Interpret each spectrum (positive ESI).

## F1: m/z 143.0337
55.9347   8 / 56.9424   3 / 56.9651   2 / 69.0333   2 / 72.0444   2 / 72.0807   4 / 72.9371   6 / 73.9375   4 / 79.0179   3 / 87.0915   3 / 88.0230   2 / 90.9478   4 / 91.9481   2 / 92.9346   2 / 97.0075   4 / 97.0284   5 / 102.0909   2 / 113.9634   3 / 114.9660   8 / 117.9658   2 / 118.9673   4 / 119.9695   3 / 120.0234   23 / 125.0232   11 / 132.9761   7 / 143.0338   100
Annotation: Likely formula C6H6O4 ([M+H]+, ion C6H7O4+). Observed at 7.1 min.

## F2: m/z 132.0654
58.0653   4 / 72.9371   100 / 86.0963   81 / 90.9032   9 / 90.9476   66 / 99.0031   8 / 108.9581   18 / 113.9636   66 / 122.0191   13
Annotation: Best ion formula, uncertain: C5H10NO3+. Much of the strong signal is not assigned to this ion. Observed at 7.1 min.

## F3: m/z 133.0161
54.0341   2 C3H4N+ (loss of CH2ClNO) / 55.0180   1 C3H3O+ (loss of CH3ClN2) / 63.9951   2 CH3ClN+ (loss of C3H3NO) / 70.0526   1 / 72.9369   1 / 82.0286   1 C4H4NO+ (loss of H2ClN) / 87.0997   1 / 98.0473   13 / 100.0391   1 / 105.0213   17 C3H6ClN2+ (loss of CO) / 115.9895   1 / 133.0162   100 C4H6ClN2O+ (precursor)
Annotation: Best ion formula, uncertain: C4H6ClN2O+. (p = 0.65). Observed at 7.2 min.
Structure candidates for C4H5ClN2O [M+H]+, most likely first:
2-chloro-5-methyl-4H-pyrazol-3-one, CC1=NN(Cl)C(=O)C1, p=20%
1-chloro-5-iminopyrrolidin-2-one, N=C1CCC(=O)N1Cl, p=15%
other, p=65%

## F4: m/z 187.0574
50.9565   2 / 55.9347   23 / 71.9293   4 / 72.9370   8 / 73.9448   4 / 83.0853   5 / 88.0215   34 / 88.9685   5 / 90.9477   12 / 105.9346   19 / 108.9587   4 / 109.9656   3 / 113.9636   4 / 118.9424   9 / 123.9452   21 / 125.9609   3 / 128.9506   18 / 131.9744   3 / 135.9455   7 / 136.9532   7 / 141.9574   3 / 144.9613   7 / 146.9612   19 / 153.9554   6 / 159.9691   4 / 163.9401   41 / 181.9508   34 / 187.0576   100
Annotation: Best ion formula, uncertain: C6H12NaO5+. The call may need more than this one scan. Much of the strong signal is not assigned to this ion. Observed at 7.2 min.

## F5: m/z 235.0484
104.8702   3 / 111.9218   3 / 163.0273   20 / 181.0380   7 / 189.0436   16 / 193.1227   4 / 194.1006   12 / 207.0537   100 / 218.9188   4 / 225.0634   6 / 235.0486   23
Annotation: Likely metal adduct ion. (p = 0.86). Observed at 7.2 min.

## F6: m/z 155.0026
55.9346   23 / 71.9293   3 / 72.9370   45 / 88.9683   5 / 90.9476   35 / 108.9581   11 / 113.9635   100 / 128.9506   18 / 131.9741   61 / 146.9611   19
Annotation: Likely inorganic or metal-containing ion. (p = 0.80). Observed at 7.2 min.

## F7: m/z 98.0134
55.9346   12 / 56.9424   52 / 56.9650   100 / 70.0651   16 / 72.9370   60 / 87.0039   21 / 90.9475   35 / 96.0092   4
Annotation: Likely inorganic or metal-containing ion. (p = 0.80). Observed at 7.2 min.

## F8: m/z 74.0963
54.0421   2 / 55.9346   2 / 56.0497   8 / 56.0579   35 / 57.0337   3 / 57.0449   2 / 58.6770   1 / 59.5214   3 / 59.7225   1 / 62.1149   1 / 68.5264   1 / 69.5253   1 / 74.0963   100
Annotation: Best ion formula, uncertain: C4H12N+. Observed at 7.2 min.

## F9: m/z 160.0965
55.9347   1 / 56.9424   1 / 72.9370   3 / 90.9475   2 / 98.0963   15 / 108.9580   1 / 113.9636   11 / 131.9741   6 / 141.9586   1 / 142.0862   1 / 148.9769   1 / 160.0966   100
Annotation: Best ion formula, uncertain: C7H14NO3+. Observed at 7.2 min.

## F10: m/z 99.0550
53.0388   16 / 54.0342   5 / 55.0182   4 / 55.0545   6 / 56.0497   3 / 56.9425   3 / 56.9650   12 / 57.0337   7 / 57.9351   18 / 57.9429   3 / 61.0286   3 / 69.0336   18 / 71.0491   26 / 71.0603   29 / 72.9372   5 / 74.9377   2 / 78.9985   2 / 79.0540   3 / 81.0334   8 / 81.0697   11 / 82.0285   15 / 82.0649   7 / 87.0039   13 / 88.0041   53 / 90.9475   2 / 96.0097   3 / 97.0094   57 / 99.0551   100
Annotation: Ion formula C4H7N2O+; adduct and structure open. A better scan would help confirm this. Observed at 7.2 min.

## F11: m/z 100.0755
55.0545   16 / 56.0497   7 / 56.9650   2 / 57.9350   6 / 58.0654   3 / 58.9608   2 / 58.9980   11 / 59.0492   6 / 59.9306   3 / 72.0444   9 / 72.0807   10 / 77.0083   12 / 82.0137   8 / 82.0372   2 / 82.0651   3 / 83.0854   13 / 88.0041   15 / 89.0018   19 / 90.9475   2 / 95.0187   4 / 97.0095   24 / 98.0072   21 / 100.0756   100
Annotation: Ion formula C5H10NO+; adduct and structure open. Observed at 7.2 min.

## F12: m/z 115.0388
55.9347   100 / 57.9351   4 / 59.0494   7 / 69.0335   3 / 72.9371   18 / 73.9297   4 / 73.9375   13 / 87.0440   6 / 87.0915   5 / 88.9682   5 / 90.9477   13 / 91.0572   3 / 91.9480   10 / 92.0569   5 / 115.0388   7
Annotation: Ion formula C5H7O3+; adduct and structure open. A better scan would help confirm this. Much of the strong signal is not assigned to this ion. Observed at 7.2 min.

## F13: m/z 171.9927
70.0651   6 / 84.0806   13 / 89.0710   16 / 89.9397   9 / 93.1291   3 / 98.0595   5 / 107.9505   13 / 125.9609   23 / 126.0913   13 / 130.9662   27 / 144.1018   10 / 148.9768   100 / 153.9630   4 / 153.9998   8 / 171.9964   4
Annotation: Probably not a sample metabolite as such: iron adduct ion, FeC4H8N2O2+. (p = 0.90). Observed at 7.2 min.

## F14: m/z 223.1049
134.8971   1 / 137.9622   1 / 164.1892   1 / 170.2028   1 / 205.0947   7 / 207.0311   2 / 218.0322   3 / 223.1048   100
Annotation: Best ion formula, uncertain: C9H16N2NaO3+. Observed at 7.2 min.

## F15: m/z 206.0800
86.0963   33 / 104.0260   100 C4H7ClN+ / 116.0524   6 / 127.0975   6 C5H11N4+ (loss of CH2ClNO) / 146.0478   52 C5H9ClN3+ (loss of CH4N2O) / 206.0801   67 C6H13ClN5O+ (precursor)
Annotation: Best ion formula, uncertain: C6H13ClN5O+. (p = 0.57). Observed at 7.2 min.

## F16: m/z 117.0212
54.0341   5 C3H4N+ (loss of CH2ClN) / 56.0580   4 / 56.9651   5 / 57.9350   63 / 69.0336   30 / 71.0491   8 / 71.0685   10 / 72.0443   5 / 72.9370   6 / 74.9374   8 / 75.9353   6 / 75.9453   5 / 80.9452   4 / 81.0445   15 C4H5N2+ (loss of HCl) / 82.0525   100 / 90.9474   3 / 92.9481   6 / 93.9458   3 / 94.0751   3 / 98.9840   5 / 99.0438   6 / 106.9030   3 / 111.9565   5 / 117.0212   91 C4H6ClN2+ (precursor)
Annotation: Best ion formula, uncertain: C4H6ClN2+. (p = 0.66). Observed at 7.2 min.
Structure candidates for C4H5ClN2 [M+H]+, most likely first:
2-chloro-1H-pyrrol-3-amine, Nc1cc[nH]c1Cl, p=4%
5-chloro-1H-pyrrol-3-amine, Nc1c[nH]c(Cl)c1, p=4%
5-chloro-1H-pyrrol-2-amine, Nc1ccc(Cl)[nH]1, p=4%
other, p=88%

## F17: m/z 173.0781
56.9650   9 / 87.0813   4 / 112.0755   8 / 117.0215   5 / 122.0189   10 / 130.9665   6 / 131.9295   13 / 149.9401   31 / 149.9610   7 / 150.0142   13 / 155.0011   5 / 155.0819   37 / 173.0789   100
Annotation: Ion formula C6H14NaO4+; adduct and structure open. This ion alone may not settle the call. Observed at 7.2 min.

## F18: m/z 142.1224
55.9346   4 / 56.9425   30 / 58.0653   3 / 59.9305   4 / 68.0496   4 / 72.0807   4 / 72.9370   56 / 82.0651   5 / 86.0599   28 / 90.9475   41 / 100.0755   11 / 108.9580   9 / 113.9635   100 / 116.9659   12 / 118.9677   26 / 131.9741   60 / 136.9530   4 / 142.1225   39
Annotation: Ion formula C8H16NO+; adduct and structure open. May be an in-source fragment. Much of the strong signal is not assigned to this ion. Observed at 7.3 min.

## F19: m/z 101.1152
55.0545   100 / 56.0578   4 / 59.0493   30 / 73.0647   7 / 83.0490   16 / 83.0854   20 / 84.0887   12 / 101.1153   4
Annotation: Ion formula C6H14N+; adduct and structure open. Likely class: Organonitrogen compounds. The selected precursor is its M+1 isotope peak. (p = 0.98). Observed at 7.3 min.

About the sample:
Organism: Homo sapiens
Method: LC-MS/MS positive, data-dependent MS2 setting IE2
Material: serum (reference material SRM 971)
Study: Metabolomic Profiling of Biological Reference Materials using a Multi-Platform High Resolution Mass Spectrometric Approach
Keywords: Metabolomics, Biofluid
